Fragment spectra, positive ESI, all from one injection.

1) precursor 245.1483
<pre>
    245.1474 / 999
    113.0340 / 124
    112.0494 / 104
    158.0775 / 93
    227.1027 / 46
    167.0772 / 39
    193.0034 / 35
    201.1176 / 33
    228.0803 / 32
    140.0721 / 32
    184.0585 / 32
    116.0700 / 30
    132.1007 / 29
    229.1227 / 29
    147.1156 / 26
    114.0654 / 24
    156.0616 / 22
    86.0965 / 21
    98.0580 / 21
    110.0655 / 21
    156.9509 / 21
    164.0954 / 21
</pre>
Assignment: Tentative composition C11H21N2O4+. This spectrum alone may not be enough to confirm it. Elutes at 0.4 min.

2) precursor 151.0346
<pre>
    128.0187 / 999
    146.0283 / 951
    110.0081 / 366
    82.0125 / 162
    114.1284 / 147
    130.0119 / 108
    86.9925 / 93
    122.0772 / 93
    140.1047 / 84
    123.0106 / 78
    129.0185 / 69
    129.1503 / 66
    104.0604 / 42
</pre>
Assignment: Reads as magnesium adduct ion (MgC5H7N2O2+). Elutes at 0.3 min.

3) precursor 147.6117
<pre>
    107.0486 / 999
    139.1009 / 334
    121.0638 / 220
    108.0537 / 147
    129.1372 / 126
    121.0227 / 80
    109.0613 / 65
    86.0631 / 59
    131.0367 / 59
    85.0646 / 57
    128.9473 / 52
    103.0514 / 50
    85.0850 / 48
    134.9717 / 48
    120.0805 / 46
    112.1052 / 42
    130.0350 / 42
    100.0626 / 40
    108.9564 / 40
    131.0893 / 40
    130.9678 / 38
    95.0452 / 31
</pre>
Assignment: No annotation. Elutes at 0.5 min.

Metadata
Source: Mus musculus
MS platform: maXis
Study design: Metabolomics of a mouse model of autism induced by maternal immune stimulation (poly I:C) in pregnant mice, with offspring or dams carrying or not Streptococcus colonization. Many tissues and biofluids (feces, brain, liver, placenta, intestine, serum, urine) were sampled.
Sample: treatment: saline, Streptococcus; material: feces
Data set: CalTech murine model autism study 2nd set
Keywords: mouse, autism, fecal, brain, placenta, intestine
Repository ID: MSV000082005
